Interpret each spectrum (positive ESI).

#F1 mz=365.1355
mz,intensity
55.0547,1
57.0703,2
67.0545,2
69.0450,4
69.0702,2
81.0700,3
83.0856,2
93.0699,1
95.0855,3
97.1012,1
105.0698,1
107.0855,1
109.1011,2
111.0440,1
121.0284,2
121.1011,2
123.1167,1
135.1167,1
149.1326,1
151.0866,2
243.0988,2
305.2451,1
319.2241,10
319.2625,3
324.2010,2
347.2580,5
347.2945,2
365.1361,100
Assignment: Tentative composition C20H22NaO5+. Estimated probability 0.53. It comes off at 319 s.
Annotated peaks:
  55.0547 C4H7+
  57.0703 C4H9+
  67.0545 C5H7+
  69.0702 C5H9+
  81.0700 C6H9+
  83.0856 C6H11+
  93.0699 C7H9+
  95.0855 C7H11+
  97.1012 C7H13+
  105.0698 C8H9+
  107.0855 C8H11+
  109.1011 C8H13+
  111.0440 C6H7O2+
  121.0284 C7H5O2+
  121.1011 C9H13+
  123.1167 C9H15+
  135.1167 C10H15+
  149.1326 C11H17+
  243.0988 C13H16NaO3+
  365.1361 C20H22NaO5+ (precursor)

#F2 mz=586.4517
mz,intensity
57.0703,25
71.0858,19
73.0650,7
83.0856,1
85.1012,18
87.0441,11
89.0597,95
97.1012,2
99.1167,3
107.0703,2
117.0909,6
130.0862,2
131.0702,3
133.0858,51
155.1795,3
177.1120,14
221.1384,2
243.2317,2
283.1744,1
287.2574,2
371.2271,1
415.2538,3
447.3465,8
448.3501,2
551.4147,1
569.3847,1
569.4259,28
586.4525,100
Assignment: [M+NH4]+ of C29H60O10; a weak lead is CCCCCCCCCCCOCCOCCOCCOCCOCCOCCOCCOCCOCCO or something close to it. Class: Organooxygen compounds. Estimated probability 0.62. It comes off at 320 s.
Candidates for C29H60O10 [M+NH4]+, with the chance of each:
  CCCCCCCCCCCOCCOCCOCCOCCOCCOCCOCCOCCOCCO 0.62
  not listed 0.38
Annotated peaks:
  57.0703 C4H9+
  71.0858 C5H11+
  73.0650 C4H9O+
  85.1012 C6H13+
  87.0441 C4H7O2+
  89.0597 C4H9O2+
  117.0909 C6H13O2+
  133.0858 C6H13O3+
  177.1120 C8H17O4+
  569.4259 C29H61O10+ (NH3 lost)
  586.4525 C29H64NO10+ (precursor)

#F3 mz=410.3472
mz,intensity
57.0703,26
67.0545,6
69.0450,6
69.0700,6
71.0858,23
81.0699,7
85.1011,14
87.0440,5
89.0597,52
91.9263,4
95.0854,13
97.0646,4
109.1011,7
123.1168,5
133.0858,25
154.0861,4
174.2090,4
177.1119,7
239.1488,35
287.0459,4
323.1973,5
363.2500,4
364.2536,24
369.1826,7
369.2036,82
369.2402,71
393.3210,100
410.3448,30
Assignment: Tentative composition C21H48NO6+. Estimated probability 0.56. It comes off at 322 s.
Candidates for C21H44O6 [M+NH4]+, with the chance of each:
  2-[2-[2-[2-(2-undecoxyethoxy)ethoxy]ethoxy]ethoxy]ethanol, CCCCCCCCCCCOCCOCCOCCOCCOCCO 0.32
  not listed 0.68
Annotated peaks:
  57.0703 C4H9+
  67.0545 C5H7+
  69.0700 C5H9+
  71.0858 C5H11+
  81.0699 C6H9+
  85.1011 C6H13+
  87.0440 C4H7O2+
  95.0854 C7H11+
  109.1011 C8H13+
  123.1168 C9H15+
  239.1488 C10H23O6+
  393.3210 C21H45O6+ (NH3 lost)
  410.3448 C21H48NO6+ (precursor)

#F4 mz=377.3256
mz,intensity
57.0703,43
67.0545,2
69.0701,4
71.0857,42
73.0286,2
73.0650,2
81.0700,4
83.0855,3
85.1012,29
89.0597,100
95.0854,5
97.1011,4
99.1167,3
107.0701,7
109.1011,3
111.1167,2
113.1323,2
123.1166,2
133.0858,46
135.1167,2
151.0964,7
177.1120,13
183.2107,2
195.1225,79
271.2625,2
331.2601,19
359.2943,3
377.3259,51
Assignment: [M+H]+ of C21H44O5; a weak lead is 2-[2-[2-(2-tridecoxyethoxy)ethoxy]ethoxy]ethanol, CCCCCCCCCCCCCOCCOCCOCCOCCO or something close to it. Estimated probability 0.58. It comes off at 332 s.
Candidates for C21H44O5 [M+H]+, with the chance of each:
  2-[2-[2-(2-tridecoxyethoxy)ethoxy]ethoxy]ethanol, CCCCCCCCCCCCCOCCOCCOCCOCCO 0.58
  not listed 0.42
Annotated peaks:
  57.0703 C4H9+
  69.0701 C5H9+
  71.0857 C5H11+
  85.1012 C6H13+
  95.0854 C7H11+
  107.0701 C4H11O3+
  151.0964 C6H15O4+
  195.1225 C8H19O5+
  377.3259 C21H45O5+ (precursor)

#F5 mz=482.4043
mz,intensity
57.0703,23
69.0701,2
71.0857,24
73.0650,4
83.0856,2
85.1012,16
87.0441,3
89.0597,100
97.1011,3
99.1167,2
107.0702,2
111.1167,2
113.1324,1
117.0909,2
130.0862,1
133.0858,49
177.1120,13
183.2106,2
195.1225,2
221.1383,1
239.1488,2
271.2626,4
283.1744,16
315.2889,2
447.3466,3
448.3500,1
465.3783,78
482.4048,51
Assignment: Losses from the precursor: NH3 to 465.3783. Low-mass fragments fit 133.0858 C6H13O3+, 89.0597 C4H9O2+, 85.1012 C6H13+, 71.0857 C5H11+, 57.0703 C4H9+. Commonly read as 133.0858 (polyethylene glycol unit), 89.0597 (polyethylene glycol unit), though other structures fit. Formula: undetermined. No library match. It comes off at 336 s.

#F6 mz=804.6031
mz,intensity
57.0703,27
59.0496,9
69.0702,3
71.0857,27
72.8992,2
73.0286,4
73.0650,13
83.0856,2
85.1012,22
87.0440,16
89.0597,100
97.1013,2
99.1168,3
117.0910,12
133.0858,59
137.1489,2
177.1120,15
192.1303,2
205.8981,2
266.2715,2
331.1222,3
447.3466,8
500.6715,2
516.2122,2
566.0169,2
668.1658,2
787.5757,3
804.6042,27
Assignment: [M+NH4]+ of C40H82O14; a weak lead is CCCCCCCCCCCCCCOCCOCCOCCOCCOCCOCCOCCOCCOCCOCCOCCOCCOCCO or something close to it. Class: Organooxygen compounds. Estimated probability 0.51. It comes off at 340 s.
Candidates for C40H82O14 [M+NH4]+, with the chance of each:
  CCCCCCCCCCCCCCOCCOCCOCCOCCOCCOCCOCCOCCOCCOCCOCCOCCOCCO 0.51
  not listed 0.49
Annotated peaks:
  57.0703 C4H9+
  59.0496 C3H7O+
  71.0857 C5H11+
  73.0650 C4H9O+
  85.1012 C6H13+
  87.0440 C4H7O2+
  89.0597 C4H9O2+
  117.0910 C6H13O2+
  133.0858 C6H13O3+
  177.1120 C8H17O4+
  804.6042 C40H86NO14+ (precursor)

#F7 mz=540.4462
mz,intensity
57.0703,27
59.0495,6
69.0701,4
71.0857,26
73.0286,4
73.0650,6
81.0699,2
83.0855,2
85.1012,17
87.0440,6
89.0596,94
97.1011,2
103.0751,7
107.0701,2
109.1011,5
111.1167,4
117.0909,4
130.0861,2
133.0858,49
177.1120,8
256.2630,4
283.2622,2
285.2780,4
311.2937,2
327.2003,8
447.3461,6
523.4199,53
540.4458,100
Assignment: [M+NH4]+ of C28H58O8; a weak lead is CCCCCCCCCCCCCCOCCOCCOCCOCCOCCOCCOCCO or something close to it. Class: Organooxygen compounds. Estimated probability 0.50. It comes off at 343 s.
Candidates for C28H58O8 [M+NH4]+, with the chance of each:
  CCCCCCCCCCCCCCOCCOCCOCCOCCOCCOCCOCCO 0.50
  not listed 0.50
Annotated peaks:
  57.0703 C4H9+
  59.0495 C3H7O+
  69.0701 C5H9+
  71.0857 C5H11+
  73.0286 C3H5O2+
  73.0650 C4H9O+
  85.1012 C6H13+
  87.0440 C4H7O2+
  103.0751 C5H11O2+
  109.1011 C8H13+
  111.1167 C8H15+
  117.0909 C6H13O2+
  327.2003 C14H31O8+
  523.4199 C28H59O8+ (NH3 lost)
  540.4458 C28H62NO8+ (precursor)

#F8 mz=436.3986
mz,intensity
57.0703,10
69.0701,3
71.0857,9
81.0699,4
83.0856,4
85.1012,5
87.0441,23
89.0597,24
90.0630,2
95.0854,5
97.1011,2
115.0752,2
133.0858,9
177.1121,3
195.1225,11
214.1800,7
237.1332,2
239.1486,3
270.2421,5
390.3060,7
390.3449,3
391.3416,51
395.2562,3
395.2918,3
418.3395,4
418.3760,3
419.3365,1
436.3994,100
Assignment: Tentative composition C24H54NO5+. Estimated probability 0.58. It comes off at 344 s.
Candidates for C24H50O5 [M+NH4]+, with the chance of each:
  2-[2-[2-(2-hexadecoxyethoxy)ethoxy]ethoxy]ethanol, CCCCCCCCCCCCCCCCOCCOCCOCCOCCO 0.39
  2-[2-[2-(2-hexadecan-6-yloxyethoxy)ethoxy]ethoxy]ethanol, CCCCCCCCCCC(CCCCC)OCCOCCOCCOCCO 0.04
  not listed 0.57
Annotated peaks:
  57.0703 C4H9+
  69.0701 C5H9+
  71.0857 C5H11+
  81.0699 C6H9+
  83.0856 C6H11+
  85.1012 C6H13+
  87.0441 C4H7O2+
  95.0854 C7H11+
  97.1011 C7H13+
  195.1225 C8H19O5+
  214.1800 C12H24NO2+
  391.3416 C22H47O5+ (C2H7N lost)
  436.3994 C24H54NO5+ (precursor)

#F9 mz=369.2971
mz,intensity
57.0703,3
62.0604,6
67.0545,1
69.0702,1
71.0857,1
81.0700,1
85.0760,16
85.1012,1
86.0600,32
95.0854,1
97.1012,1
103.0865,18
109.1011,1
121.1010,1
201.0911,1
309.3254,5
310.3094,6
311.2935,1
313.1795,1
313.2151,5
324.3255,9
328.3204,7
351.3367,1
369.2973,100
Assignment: Low-mass fragments fit 103.0865 C4H11N2O+, 86.0600 C4H8NO+, 85.0760 C4H9N2+, 62.0604 C2H8NO+, 57.0703 C4H9+. Formula: undetermined. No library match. It comes off at 345 s.

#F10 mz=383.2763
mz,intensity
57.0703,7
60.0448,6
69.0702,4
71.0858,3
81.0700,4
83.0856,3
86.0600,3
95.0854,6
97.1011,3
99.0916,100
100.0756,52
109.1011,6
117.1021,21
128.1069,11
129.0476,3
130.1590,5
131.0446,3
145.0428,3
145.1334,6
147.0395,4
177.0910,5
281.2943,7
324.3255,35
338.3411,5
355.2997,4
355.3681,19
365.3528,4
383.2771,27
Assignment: Low-mass fragments fit 145.1334 C7H17N2O+, 130.1590 C8H20N+, 128.1069 C7H14NO+, 117.1021 C5H13N2O+, 109.1011 C8H13+, 100.0756 C5H10NO+, 99.0916 C5H11N2+, 95.0854 C7H11+, 60.0448 C2H6NO+, 57.0703 C4H9+. Formula: undetermined. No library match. It comes off at 346 s.

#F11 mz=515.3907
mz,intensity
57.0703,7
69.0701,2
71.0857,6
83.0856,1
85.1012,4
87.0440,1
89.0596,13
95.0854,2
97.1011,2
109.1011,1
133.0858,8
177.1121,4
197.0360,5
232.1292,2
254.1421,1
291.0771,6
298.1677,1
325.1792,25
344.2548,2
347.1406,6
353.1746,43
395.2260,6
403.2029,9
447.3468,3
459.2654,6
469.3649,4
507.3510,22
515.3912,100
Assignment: The ion is C27H56NaO7+. This ion alone may not settle the call. It comes off at 350 s.

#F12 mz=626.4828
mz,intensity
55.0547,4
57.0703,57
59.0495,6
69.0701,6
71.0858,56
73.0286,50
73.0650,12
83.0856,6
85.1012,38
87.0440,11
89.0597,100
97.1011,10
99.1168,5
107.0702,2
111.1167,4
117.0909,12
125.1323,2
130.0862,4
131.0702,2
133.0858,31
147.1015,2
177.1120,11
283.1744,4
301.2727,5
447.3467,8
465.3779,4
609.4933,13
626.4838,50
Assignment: Tentative composition C32H68NO10+. Estimated probability 0.61. It comes off at 352 s.
Candidates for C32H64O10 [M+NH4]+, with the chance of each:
  CCCCCCCCCCCCCCCC(=O)OCCOCCOCCOCCOCCOCCOCCOCCO 0.07
  CCCCCCCCCCCCCOCCOCCOCCOCCOCCOCCOCCOCCC(=O)OCC 0.05
  not listed 0.88
Annotated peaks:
  57.0703 C4H9+
  59.0495 C3H7O+
  69.0701 C5H9+
  71.0858 C5H11+
  73.0286 C3H5O2+
  73.0650 C4H9O+
  83.0856 C6H11+
  85.1012 C6H13+
  87.0440 C4H7O2+
  89.0597 C4H9O2+
  97.1011 C7H13+
  99.1168 C7H15+
  111.1167 C8H15+
  117.0909 C6H13O2+
  133.0858 C6H13O3+
  177.1120 C8H17O4+
  301.2727 C18H37O3+
  626.4838 C32H68NO10+ (precursor)

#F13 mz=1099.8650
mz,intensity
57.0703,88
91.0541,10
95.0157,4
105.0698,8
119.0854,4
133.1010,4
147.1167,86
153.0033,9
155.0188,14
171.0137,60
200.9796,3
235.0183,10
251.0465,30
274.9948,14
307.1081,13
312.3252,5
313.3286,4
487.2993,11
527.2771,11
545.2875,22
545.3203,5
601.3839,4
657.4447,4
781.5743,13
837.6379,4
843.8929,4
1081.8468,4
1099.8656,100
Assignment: Low-mass fragments fit 147.1167 C11H15+, 105.0698 C8H9+, 91.0541 C7H7+, 57.0703 C4H9+. Formula: undetermined. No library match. It comes off at 357 s.

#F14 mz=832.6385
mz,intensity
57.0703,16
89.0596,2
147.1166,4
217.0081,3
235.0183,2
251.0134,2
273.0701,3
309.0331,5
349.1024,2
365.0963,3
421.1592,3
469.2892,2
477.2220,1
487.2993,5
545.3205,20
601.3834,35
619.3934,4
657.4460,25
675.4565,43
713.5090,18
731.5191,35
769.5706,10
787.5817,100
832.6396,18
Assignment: Losses from the precursor: C2H7N to 787.5817. Low-mass fragments fit 57.0703 C4H9+. Formula: undetermined. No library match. It comes off at 358 s.

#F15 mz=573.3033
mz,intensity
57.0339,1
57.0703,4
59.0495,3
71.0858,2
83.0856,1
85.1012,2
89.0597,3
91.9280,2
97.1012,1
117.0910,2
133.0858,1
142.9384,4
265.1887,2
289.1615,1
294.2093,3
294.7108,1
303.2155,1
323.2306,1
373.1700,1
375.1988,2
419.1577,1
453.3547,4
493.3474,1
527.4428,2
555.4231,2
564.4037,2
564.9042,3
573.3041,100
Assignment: Losses from the precursor: SO3 to 493.3474. Low-mass fragments fit 133.0858 C6H13O3+, 117.0910 C6H13O2+, 97.1012 C7H13+, 89.0597 C4H9O2+, 85.1012 C6H13+, 83.0856 C6H11+, 71.0858 C5H11+, 59.0495 C3H7O+, 57.0703 C4H9+, 57.0339 C3H5O+. Commonly read as 133.0858 (polyethylene glycol unit), 89.0597 (polyethylene glycol unit), though other structures fit. Formula: undetermined. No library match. It comes off at 361 s.

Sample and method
Instrument: Q-Exactive
Run type: blank
Data set: Methylobacter Natural Product Discovery
MassIVE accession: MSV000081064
